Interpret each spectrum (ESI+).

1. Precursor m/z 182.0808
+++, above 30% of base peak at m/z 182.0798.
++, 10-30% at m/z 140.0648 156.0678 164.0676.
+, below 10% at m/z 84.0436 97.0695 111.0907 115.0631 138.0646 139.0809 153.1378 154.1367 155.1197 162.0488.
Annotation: C9H12NO3+; most likely C9H11NO3 as [M+H]+. No structure assigned. RT 503 s.

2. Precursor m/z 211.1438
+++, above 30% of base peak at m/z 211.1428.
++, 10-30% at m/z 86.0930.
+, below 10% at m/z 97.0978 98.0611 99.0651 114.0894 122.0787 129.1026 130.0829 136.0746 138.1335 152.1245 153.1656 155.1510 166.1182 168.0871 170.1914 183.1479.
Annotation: C11H19N2O2+; most likely C11H18N2O2 as [M+H]+. No structure assigned. RT 499 s.

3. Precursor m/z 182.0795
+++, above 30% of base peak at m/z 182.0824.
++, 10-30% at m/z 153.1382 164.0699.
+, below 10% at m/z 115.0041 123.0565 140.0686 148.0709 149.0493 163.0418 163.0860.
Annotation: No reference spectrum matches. No formula scored well. Losses from the precursor: C2H2O to 140.0686. RT 502 s.

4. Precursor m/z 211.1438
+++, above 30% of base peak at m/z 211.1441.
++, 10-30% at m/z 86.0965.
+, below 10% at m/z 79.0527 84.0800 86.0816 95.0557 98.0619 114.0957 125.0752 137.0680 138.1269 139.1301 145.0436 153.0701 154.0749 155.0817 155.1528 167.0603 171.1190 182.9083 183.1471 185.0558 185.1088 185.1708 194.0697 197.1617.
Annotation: C11H19N2O2+; most likely C11H18N2O2 as [M+H]+. No structure assigned. RT 515 s.

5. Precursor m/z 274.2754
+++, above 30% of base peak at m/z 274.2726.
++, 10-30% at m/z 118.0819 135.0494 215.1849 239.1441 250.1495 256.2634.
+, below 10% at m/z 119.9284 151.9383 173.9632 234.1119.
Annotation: Best ion formula, uncertain: C16H36NO2+. A better scan would help confirm this. RT 508 s.

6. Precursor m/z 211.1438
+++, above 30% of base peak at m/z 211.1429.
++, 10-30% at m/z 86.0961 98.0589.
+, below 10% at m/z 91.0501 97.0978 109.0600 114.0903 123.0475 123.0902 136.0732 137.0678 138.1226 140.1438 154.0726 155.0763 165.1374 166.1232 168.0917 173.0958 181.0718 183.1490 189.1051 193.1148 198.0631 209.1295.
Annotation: [M+H]+ of C11H18N2O2; a weak lead is Cyclo(proline-leucine), CC(C)CC1NC(=O)C2CCCN2C1=O or something close to it. Class: Carboxylic acids and derivatives. Confidence 0.63. RT 495 s.
Candidates for C11H18N2O2 [M+H]+, with the chance of each: 0.43 Cyclo(proline-leucine), CC(C)CC1NC(=O)C2CCCN2C1=O; 0.04 CCCCC1NC(=O)C2CCCN2C1=O; 0.53 none of these
Peaks: 86.0961 C5H12N+; 91.0501 C2H7N2O2+; 98.0589 C5H8NO+; 114.0903 C6H12NO+ (C5H7NO lost); 123.0902 C7H11N2+ (C4H8O2 lost); 154.0726 C7H10N2O2+•; 165.1374 C10H17N2+ (CH2O2 lost); 183.1490 C10H19N2O+ (CO lost); 211.1429 C11H19N2O2+ precursor

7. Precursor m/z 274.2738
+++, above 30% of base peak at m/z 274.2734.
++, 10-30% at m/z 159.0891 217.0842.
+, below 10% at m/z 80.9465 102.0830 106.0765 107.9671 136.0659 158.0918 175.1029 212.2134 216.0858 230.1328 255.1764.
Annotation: Best ion formula, uncertain: C16H36NO2+. RT 509 s.

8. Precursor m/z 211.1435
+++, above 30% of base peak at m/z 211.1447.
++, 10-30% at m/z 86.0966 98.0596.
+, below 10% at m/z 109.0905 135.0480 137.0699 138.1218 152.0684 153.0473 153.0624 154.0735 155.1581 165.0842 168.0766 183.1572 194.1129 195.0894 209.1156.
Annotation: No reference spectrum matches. Tentative formulas, best first: C11H19N2O2+, score 0.31. Losses from the precursor: C3H9N to 152.0684. Fragments with one fitting formula: 86.0966 C5H12N+. Possible markers: 86.0966 (leucine or isoleucine immonium). RT 503 s.

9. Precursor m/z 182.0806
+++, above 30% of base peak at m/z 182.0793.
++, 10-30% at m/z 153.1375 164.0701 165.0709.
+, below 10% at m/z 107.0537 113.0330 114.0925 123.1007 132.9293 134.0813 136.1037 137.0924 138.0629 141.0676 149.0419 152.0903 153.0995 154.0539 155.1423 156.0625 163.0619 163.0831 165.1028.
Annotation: Best ion formula, uncertain: C9H12NO3+. RT 504 s.

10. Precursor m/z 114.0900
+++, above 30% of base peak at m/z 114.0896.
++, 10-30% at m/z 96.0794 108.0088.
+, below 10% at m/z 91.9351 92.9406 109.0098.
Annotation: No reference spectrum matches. No formula scored well. Losses from the precursor: H2O to 96.0794. Fragments with one fitting formula: 96.0794 C6H10N+. RT 501 s.

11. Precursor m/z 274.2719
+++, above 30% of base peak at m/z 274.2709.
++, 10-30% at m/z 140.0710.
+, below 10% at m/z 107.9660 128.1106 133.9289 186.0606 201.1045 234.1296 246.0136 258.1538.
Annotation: Best ion formula, uncertain: C16H36NO2+. A better scan would help confirm this. RT 504 s.

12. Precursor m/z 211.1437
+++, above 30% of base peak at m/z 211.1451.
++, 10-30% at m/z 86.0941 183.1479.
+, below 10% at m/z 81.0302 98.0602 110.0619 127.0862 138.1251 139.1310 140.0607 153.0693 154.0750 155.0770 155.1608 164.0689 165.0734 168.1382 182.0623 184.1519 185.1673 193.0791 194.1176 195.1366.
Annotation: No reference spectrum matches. No formula scored well. Losses from the precursor: CO to 183.1479. Fragments with one fitting formula: 168.1382 C10H18NO+, 127.0862 C6H11N2O+, 98.0602 C5H8NO+. RT 497 s.

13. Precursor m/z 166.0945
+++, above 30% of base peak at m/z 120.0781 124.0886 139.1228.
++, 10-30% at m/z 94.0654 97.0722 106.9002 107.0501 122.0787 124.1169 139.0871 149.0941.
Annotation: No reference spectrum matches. No formula scored well. RT 506 s.

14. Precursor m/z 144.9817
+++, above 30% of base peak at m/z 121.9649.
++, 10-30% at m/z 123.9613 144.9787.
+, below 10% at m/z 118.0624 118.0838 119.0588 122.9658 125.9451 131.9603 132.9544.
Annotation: Likely inorganic or metal-containing ion. Confidence 0.80. RT 494 s.

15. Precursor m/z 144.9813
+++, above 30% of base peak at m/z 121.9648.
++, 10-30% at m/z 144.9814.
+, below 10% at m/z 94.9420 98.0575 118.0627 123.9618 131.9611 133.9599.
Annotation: Likely inorganic or metal-containing ion. Confidence 0.80. RT 494 s.

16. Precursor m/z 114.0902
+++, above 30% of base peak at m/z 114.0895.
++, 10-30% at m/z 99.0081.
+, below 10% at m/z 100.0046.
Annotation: Best ion formula, uncertain: C6H12NO+. A better scan would help confirm this. RT 503 s.

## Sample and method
Source given for the study: Escherichia coli
Instrument: maXis 4G
Medium: tryptic soy broth
Extract: solid-phase extraction, methanol eluate
Material: culture supernatant
Project: AMG Bloom Attack
